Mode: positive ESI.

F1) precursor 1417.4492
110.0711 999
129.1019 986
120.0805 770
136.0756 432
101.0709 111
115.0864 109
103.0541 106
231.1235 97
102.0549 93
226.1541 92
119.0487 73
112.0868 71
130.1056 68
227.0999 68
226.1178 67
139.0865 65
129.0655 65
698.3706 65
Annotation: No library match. Formula: undetermined. Fragments with one fitting formula: 139.0865 C7H11N2O+, 136.0756 C8H10NO+, 129.1019 C6H13N2O+, 129.0655 C5H9N2O2+, 120.0805 C8H10N+, 115.0864 C5H11N2O+, 112.0868 C5H10N3+, 110.0711 C5H8N3+, 103.0541 C8H7+, 102.0549 C4H8NO2+, 101.0709 C4H9N2O+. Commonly read as 136.0756 (tyrosine immonium), 120.0805 (phenylalanine immonium), 110.0711 (histidine immonium), though other structures fit. RT = 157 s

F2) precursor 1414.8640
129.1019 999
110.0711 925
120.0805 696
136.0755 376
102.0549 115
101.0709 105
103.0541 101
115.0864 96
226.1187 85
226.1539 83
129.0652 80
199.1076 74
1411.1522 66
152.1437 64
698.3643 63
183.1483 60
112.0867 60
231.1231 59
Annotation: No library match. Formula: undetermined. Fragments with one fitting formula: 152.1437 C10H18N+, 136.0755 C8H10NO+, 129.1019 C6H13N2O+, 129.0652 C5H9N2O2+, 120.0805 C8H10N+, 115.0864 C5H11N2O+, 112.0867 C5H10N3+, 110.0711 C5H8N3+, 103.0541 C8H7+, 102.0549 C4H8NO2+, 101.0709 C4H9N2O+. Commonly read as 136.0755 (tyrosine immonium), 120.0805 (phenylalanine immonium), 110.0711 (histidine immonium), though other structures fit. RT = 157 s

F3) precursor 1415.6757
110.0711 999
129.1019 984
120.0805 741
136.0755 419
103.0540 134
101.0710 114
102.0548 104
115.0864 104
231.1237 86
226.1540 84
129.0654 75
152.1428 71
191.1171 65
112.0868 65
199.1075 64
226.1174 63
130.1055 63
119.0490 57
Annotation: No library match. Formula: undetermined. Fragments with one fitting formula: 152.1428 C10H18N+, 136.0755 C8H10NO+, 129.1019 C6H13N2O+, 129.0654 C5H9N2O2+, 120.0805 C8H10N+, 115.0864 C5H11N2O+, 112.0868 C5H10N3+, 110.0711 C5H8N3+, 103.0540 C8H7+, 102.0548 C4H8NO2+, 101.0710 C4H9N2O+. Commonly read as 136.0755 (tyrosine immonium), 120.0805 (phenylalanine immonium), 110.0711 (histidine immonium), though other structures fit. RT = 155 s

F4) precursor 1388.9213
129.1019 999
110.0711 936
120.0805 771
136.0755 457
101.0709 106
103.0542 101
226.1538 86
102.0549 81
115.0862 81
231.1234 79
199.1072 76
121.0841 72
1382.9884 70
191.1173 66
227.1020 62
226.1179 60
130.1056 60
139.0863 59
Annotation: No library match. Formula: undetermined. Fragments with one fitting formula: 139.0863 C7H11N2O+, 136.0755 C8H10NO+, 129.1019 C6H13N2O+, 120.0805 C8H10N+, 115.0862 C5H11N2O+, 110.0711 C5H8N3+, 103.0542 C8H7+, 102.0549 C4H8NO2+, 101.0709 C4H9N2O+. Commonly read as 136.0755 (tyrosine immonium), 120.0805 (phenylalanine immonium), 110.0711 (histidine immonium), though other structures fit. RT = 156 s

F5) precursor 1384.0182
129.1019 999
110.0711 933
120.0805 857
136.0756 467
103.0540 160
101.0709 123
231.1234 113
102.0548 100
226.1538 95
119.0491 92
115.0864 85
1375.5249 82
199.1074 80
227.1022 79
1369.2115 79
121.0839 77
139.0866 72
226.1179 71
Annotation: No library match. Formula: undetermined. Fragments with one fitting formula: 139.0866 C7H11N2O+, 136.0756 C8H10NO+, 129.1019 C6H13N2O+, 120.0805 C8H10N+, 115.0864 C5H11N2O+, 110.0711 C5H8N3+, 103.0540 C8H7+, 102.0548 C4H8NO2+, 101.0709 C4H9N2O+. Commonly read as 136.0756 (tyrosine immonium), 120.0805 (phenylalanine immonium), 110.0711 (histidine immonium), though other structures fit. RT = 155 s

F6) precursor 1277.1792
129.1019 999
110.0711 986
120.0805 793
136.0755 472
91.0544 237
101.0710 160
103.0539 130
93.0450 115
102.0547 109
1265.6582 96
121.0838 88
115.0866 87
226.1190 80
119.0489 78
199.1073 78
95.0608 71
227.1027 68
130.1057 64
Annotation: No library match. Formula: undetermined. Fragments with one fitting formula: 136.0755 C8H10NO+, 129.1019 C6H13N2O+, 120.0805 C8H10N+, 115.0866 C5H11N2O+, 110.0711 C5H8N3+, 103.0539 C8H7+, 102.0547 C4H8NO2+, 101.0710 C4H9N2O+, 95.0608 C5H7N2+, 93.0450 C5H5N2+, 91.0544 C7H7+. Commonly read as 136.0755 (tyrosine immonium), 120.0805 (phenylalanine immonium), 110.0711 (histidine immonium), though other structures fit. RT = 155 s

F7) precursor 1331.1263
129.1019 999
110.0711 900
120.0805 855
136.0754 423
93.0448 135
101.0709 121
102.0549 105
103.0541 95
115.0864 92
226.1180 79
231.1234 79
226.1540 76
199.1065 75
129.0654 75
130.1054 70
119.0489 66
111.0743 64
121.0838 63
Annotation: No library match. Formula: undetermined. Fragments with one fitting formula: 136.0754 C8H10NO+, 129.1019 C6H13N2O+, 129.0654 C5H9N2O2+, 120.0805 C8H10N+, 115.0864 C5H11N2O+, 110.0711 C5H8N3+, 103.0541 C8H7+, 102.0549 C4H8NO2+, 101.0709 C4H9N2O+, 93.0448 C5H5N2+. Commonly read as 136.0754 (tyrosine immonium), 120.0805 (phenylalanine immonium), 110.0711 (histidine immonium), though other structures fit. RT = 154 s

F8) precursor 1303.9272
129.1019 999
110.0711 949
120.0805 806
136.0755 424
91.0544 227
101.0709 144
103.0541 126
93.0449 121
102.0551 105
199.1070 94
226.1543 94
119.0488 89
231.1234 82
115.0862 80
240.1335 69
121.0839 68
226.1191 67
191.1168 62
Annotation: Tentative composition C67H123N12O13+. Class: Peptidomimetics. RT = 154 s.
Annotated peaks: m/z 240.1335 C11H18N3O3+ | m/z 231.1234 C12H15N4O+ | m/z 226.1543 C11H20N3O2+ | m/z 199.1070 C9H15N2O3+ | m/z 191.1168 C11H15N2O+ | m/z 136.0755 C8H10NO+ | m/z 129.1019 C6H13N2O+ | m/z 120.0805 C8H10N+ | m/z 119.0488 C8H7O+ | m/z 115.0862 C5H11N2O+ | m/z 110.0711 C5H8N3+ | m/z 103.0541 C8H7+ | m/z 102.0551 C4H8NO2+ | m/z 101.0709 C4H9N2O+ | m/z 93.0449 C5H5N2+ | m/z 91.0544 C7H7+

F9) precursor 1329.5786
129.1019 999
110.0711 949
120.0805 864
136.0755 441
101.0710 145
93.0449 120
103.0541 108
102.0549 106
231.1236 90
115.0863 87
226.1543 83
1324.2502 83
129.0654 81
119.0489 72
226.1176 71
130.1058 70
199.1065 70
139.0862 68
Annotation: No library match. Formula: undetermined. Fragments with one fitting formula: 139.0862 C7H11N2O+, 136.0755 C8H10NO+, 129.1019 C6H13N2O+, 129.0654 C5H9N2O2+, 120.0805 C8H10N+, 115.0863 C5H11N2O+, 110.0711 C5H8N3+, 103.0541 C8H7+, 102.0549 C4H8NO2+, 101.0710 C4H9N2O+, 93.0449 C5H5N2+. Commonly read as 136.0755 (tyrosine immonium), 120.0805 (phenylalanine immonium), 110.0711 (histidine immonium), though other structures fit. RT = 156 s

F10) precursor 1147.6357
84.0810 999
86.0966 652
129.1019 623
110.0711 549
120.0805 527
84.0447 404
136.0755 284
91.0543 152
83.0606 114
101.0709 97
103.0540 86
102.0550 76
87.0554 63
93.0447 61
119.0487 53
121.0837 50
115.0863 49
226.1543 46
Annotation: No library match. Formula: undetermined. Fragments with one fitting formula: 136.0755 C8H10NO+, 129.1019 C6H13N2O+, 120.0805 C8H10N+, 110.0711 C5H8N3+, 103.0540 C8H7+, 102.0550 C4H8NO2+, 101.0709 C4H9N2O+, 93.0447 C5H5N2+, 91.0543 C7H7+, 87.0554 C3H7N2O+, 86.0966 C5H12N+, 84.0810 C5H10N+, 84.0447 C4H6NO+, 83.0606 C4H7N2+. Commonly read as 136.0755 (tyrosine immonium), 120.0805 (phenylalanine immonium), 110.0711 (histidine immonium), though other structures fit. RT = 155 s

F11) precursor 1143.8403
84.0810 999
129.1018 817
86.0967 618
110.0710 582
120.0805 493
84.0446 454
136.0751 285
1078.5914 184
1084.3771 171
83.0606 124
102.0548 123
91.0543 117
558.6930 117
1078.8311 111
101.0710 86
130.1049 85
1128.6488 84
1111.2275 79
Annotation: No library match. Formula: undetermined. Fragments with one fitting formula: 136.0751 C8H10NO+, 129.1018 C6H13N2O+, 120.0805 C8H10N+, 110.0710 C5H8N3+, 102.0548 C4H8NO2+, 101.0710 C4H9N2O+, 91.0543 C7H7+, 86.0967 C5H12N+, 84.0810 C5H10N+, 84.0446 C4H6NO+, 83.0606 C4H7N2+. Commonly read as 136.0751 (tyrosine immonium), 120.0805 (phenylalanine immonium), 110.0710 (histidine immonium), though other structures fit. RT = 154 s

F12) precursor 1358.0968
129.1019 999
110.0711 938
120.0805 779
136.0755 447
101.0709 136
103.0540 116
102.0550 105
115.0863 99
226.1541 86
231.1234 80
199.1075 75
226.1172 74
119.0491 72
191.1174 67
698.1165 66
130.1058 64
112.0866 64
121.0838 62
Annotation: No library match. Formula: undetermined. Fragments with one fitting formula: 136.0755 C8H10NO+, 129.1019 C6H13N2O+, 120.0805 C8H10N+, 115.0863 C5H11N2O+, 112.0866 C5H10N3+, 110.0711 C5H8N3+, 103.0540 C8H7+, 102.0550 C4H8NO2+, 101.0709 C4H9N2O+. Commonly read as 136.0755 (tyrosine immonium), 120.0805 (phenylalanine immonium), 110.0711 (histidine immonium), though other structures fit. RT = 156 s

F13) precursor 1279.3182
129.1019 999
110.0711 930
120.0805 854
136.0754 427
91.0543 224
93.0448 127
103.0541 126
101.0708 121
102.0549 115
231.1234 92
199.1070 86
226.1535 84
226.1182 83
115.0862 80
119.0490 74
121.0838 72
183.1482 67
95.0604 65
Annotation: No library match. Formula: undetermined. Fragments with one fitting formula: 136.0754 C8H10NO+, 129.1019 C6H13N2O+, 120.0805 C8H10N+, 115.0862 C5H11N2O+, 110.0711 C5H8N3+, 103.0541 C8H7+, 102.0549 C4H8NO2+, 101.0708 C4H9N2O+, 95.0604 C5H7N2+, 93.0448 C5H5N2+, 91.0543 C7H7+. Commonly read as 136.0754 (tyrosine immonium), 120.0805 (phenylalanine immonium), 110.0711 (histidine immonium), though other structures fit. RT = 154 s

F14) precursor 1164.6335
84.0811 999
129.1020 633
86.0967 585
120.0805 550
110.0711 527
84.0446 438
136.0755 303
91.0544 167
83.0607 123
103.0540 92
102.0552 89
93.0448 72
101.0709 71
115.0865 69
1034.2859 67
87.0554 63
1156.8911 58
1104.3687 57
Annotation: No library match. Formula: undetermined. Fragments with one fitting formula: 136.0755 C8H10NO+, 129.1020 C6H13N2O+, 120.0805 C8H10N+, 115.0865 C5H11N2O+, 110.0711 C5H8N3+, 103.0540 C8H7+, 102.0552 C4H8NO2+, 101.0709 C4H9N2O+, 93.0448 C5H5N2+, 91.0544 C7H7+, 87.0554 C3H7N2O+, 86.0967 C5H12N+, 84.0811 C5H10N+, 84.0446 C4H6NO+, 83.0607 C4H7N2+. Commonly read as 136.0755 (tyrosine immonium), 120.0805 (phenylalanine immonium), 110.0711 (histidine immonium), though other structures fit. RT = 156 s

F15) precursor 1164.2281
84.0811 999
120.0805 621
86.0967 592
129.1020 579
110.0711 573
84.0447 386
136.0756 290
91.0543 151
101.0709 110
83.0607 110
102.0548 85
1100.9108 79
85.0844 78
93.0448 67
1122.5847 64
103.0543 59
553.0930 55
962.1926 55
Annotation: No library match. Formula: undetermined. Fragments with one fitting formula: 136.0756 C8H10NO+, 129.1020 C6H13N2O+, 120.0805 C8H10N+, 110.0711 C5H8N3+, 103.0543 C8H7+, 102.0548 C4H8NO2+, 101.0709 C4H9N2O+, 93.0448 C5H5N2+, 91.0543 C7H7+, 86.0967 C5H12N+, 84.0811 C5H10N+, 84.0447 C4H6NO+, 83.0607 C4H7N2+. Commonly read as 136.0756 (tyrosine immonium), 120.0805 (phenylalanine immonium), 110.0711 (histidine immonium), though other structures fit. RT = 156 s

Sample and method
This injection: material: cancer cell extract; run type: medium control; method: positive mode LC-MS, Q Exactive
Title: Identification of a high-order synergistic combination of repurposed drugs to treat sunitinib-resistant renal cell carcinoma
